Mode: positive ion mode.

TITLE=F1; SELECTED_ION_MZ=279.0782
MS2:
95.089:0.098,
118.996:0.071,
129.018:0.057,
137.079:0.052,
138.056:0.143,
151.029:0.050,
163.023:0.085,
164.034:0.060 (C8H6NO3+),
181.035:0.072,
206.041:0.051,
207.050:0.074,
219.054:0.241,
225.062:0.061,
231.054:0.101,
233.076:0.230,
233.234:0.064,
234.076:0.073,
237.062:0.170,
251.079:1.000 (C15H11N2O2+ (CO lost)),
261.001:0.079,
268.952:0.045,
279.079:0.574 (C16H11N2O3+ (precursor))
ID: Tentative composition C16H11N2O3+. A better scan would help confirm this. RT = 47 s

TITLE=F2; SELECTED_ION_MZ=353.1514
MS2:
115.007:0.036,
157.082:0.027,
169.039:0.026,
171.038:0.018,
173.049:0.126,
174.984:0.028,
189.042:0.056,
191.060:0.227 (C13H7N2+),
192.061:0.051,
207.052:0.038,
209.071:0.251 (C13H9N2O+),
215.015:0.036,
219.054:0.820,
220.056:0.070,
237.066:1.000 (C14H9N2O2+),
237.130:0.019,
238.070:0.070,
273.058:0.023,
307.107:0.042 (C18H15N2O3+ (C2H6O lost)),
307.144:0.598 (C19H19N2O2+ (CH2O2 lost)),
308.149:0.039,
333.023:0.021
ID: Tentative composition C20H21N2O4+. RT = 50 s

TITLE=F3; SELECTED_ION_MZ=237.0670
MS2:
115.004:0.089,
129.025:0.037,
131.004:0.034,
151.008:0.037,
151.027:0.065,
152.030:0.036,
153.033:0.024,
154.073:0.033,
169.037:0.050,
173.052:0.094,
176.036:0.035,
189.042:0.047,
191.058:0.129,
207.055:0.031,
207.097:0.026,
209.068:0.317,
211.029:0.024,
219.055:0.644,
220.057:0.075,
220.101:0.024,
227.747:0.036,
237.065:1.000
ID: Tentative composition C14H9N2O2+. A better scan would help confirm this. RT = 50 s

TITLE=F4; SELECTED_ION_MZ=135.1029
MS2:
77.059:0.094 (C3H9O2+ (C3H6O lost)),
99.081:0.115 (C6H11O+ (2 H2O lost)),
99.116:0.099,
114.043:0.134,
117.092:0.822 (C6H13O2+ (H2O lost)),
117.989:0.053,
125.022:0.110,
126.046:0.137,
131.975:0.187,
135.101:1.000 (C6H15O3+ (precursor))
ID: Ion C6H15O3+, likely [M+H]+ of C6H14O3; structure open. A better scan would help confirm this. RT = 53 s.
Chance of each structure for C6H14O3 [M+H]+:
  Diglyme, COCCOCCOC (40%)
  not listed (60%)

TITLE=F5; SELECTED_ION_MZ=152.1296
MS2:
91.051:0.017,
99.079:0.018,
106.990:0.014,
114.040:0.019,
117.092:0.262 (C6H13O2+ (H2O + NH3 lost)),
118.022:0.010,
118.095:0.025,
125.006:0.016,
133.017:0.027,
134.062:0.034,
135.102:1.000 (C6H15O3+ (NH3 lost)),
136.106:0.100,
152.130:0.124 (C6H18NO3+ (precursor))
ID: Ion C6H18NO3+, likely [M+NH4]+ of C6H14O3; structure open. Class: Organooxygen compounds. RT = 56 s.
Chance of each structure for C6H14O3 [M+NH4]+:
  1,1'-oxydi-2-propanol, CC(O)COCC(C)O (17%)
  poly(propylene glycol) macromolecule, CC(O)COC(C)CO (12%)
  3-(3-hydroxypropoxy)propan-1-ol, OCCCOCCCO (7%)
  not listed (64%)

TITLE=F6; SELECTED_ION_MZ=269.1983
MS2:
97.102:0.115 (C7H13+),
117.068:0.077,
117.091:0.805 (C6H13O2+),
117.119:0.110,
118.093:0.120,
119.065:0.029,
135.101:1.000 (C6H15O3+),
136.107:0.056,
137.023:0.018,
145.087:0.075 (C7H13O3+),
145.178:0.023,
195.126:0.069,
203.081:0.098,
209.065:0.115,
212.089:0.081,
223.050:0.128,
234.955:0.046,
241.067:0.072,
251.076:0.053,
253.966:0.093
ID: The ion is C12H29O6+. A better scan would help confirm this. RT = 56 s

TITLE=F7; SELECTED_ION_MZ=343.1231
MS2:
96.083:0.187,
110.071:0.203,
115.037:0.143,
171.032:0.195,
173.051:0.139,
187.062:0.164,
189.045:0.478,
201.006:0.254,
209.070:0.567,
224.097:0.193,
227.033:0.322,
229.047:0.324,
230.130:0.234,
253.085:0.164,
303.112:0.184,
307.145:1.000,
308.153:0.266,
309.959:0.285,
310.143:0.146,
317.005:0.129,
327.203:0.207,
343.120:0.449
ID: Neutral losses: HCl to 307.145. No formula scored well. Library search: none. RT = 58 s

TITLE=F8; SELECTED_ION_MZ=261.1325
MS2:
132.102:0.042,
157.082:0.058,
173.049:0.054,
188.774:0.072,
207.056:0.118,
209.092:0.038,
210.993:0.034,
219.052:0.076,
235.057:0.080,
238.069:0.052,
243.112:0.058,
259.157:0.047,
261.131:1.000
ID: Tentative composition C10H22NaO6+. This ion alone may not settle the call. RT = 64 s

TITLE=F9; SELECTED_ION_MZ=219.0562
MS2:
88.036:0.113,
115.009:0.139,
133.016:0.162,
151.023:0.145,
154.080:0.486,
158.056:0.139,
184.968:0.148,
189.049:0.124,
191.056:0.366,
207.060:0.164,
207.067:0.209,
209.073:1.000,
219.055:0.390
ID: Likely calcium adduct ion: CaC7H15O5+. A better scan would help confirm this. RT = 65 s

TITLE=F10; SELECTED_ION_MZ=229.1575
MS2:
84.081:0.360 (C5H10N+),
88.077:0.605 (C4H10NO+),
97.033:0.421,
118.085:0.272 (C5H12NO2+),
127.076:0.312 (C7H11O2+),
140.103:0.426,
149.062:0.474,
174.918:0.079,
183.114:1.000 (C9H15N2O2+ (C2H6O lost)),
209.061:0.346,
210.077:0.316,
227.071:0.399
ID: Ion C11H21N2O3+, likely [M+H]+ of C11H20N2O3; structure open. A better scan would help confirm this. RT = 65 s

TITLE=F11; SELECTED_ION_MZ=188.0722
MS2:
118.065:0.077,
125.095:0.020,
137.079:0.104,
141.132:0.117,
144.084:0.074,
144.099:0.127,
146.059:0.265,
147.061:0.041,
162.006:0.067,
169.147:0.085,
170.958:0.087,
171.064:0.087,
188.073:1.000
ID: Tentative composition C11H10NO2+. RT = 65 s

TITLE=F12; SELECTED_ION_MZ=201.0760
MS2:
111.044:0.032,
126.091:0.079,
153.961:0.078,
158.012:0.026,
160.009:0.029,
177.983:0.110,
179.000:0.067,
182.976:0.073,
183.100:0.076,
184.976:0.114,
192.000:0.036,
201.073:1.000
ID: Reads as inorganic or metal-containing ion. A better scan would help confirm this. RT = 66 s

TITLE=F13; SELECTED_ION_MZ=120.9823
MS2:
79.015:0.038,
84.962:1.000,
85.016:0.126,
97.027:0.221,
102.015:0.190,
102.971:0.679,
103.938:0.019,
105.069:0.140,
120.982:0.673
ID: Neutral losses: H2O to 102.971, 2 H2O to 84.962. No formula scored well. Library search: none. RT = 68 s

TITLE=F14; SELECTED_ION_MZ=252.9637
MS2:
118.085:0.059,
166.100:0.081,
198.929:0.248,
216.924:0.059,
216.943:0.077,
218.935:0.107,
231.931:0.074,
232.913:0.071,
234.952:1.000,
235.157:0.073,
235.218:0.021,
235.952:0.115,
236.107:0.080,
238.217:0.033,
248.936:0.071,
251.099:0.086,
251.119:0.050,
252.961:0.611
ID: Reads as inorganic or metal-containing ion. RT = 70 s

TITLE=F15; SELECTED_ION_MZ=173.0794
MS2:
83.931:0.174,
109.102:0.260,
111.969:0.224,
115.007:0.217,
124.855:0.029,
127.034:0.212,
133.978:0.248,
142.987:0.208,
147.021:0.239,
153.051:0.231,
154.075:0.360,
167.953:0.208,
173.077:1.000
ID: Tentative composition C6H14NaO4+. This ion alone may not settle the call. Some main peaks are unassigned, so the spectrum may be mixed. RT = 73 s

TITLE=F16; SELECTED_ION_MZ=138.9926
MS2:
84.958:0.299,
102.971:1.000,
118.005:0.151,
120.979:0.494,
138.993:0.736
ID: Likely calcium adduct ion: CaCH7O5+. RT = 75 s

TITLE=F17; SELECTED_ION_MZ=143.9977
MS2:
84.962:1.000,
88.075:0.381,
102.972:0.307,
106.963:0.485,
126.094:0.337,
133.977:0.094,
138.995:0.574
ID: Reads as inorganic or metal-containing ion. A better scan would help confirm this. RT = 75 s

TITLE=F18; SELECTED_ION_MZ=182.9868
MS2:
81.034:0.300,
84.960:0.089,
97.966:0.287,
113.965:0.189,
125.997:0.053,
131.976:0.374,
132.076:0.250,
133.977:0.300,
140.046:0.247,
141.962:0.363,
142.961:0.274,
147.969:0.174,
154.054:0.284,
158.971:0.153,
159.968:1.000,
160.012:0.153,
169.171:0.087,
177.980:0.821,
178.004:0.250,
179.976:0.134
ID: Tentative composition C9H4NaOS+. A better scan would help confirm this. Some main peaks are unassigned, so the spectrum may be mixed. RT = 75 s

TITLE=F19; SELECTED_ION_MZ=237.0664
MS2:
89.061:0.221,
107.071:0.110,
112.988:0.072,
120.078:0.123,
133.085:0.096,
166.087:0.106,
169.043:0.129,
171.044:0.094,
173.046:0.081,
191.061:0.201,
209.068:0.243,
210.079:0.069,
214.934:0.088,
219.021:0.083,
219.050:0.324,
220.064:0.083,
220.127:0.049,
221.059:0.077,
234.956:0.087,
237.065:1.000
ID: Tentative composition C14H9N2O2+. A better scan would help confirm this. RT = 78 s

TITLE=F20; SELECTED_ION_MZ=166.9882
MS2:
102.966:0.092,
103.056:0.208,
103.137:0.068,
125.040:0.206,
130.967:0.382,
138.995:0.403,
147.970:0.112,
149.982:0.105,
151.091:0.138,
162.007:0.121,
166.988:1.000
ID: Reads as inorganic or metal-containing ion. A better scan would help confirm this. RT = 78 s

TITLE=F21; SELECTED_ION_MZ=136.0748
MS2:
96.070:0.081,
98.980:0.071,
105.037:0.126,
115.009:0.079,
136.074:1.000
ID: Tentative composition C6H11NNaO+. This ion alone may not settle the call. RT = 79 s

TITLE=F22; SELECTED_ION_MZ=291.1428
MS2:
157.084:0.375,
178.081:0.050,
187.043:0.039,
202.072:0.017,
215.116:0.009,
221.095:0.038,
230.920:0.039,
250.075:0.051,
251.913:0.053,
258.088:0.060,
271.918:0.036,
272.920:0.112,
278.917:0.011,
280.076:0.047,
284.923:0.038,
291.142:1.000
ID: Tentative composition C11H24NaO7+. This ion alone may not settle the call. RT = 82 s

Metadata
Organism: Homo sapiens
Mass spectrometer: maXis
Preparation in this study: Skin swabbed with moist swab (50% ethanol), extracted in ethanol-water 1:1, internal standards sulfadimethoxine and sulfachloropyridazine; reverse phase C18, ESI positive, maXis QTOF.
Sample metadata: clinical group: healthy; extract: ethanol-water 1:1; method: C18 reverse phase, ESI positive, maXis; material: facial skin swab
Study: Shiseido skin samples
MassIVE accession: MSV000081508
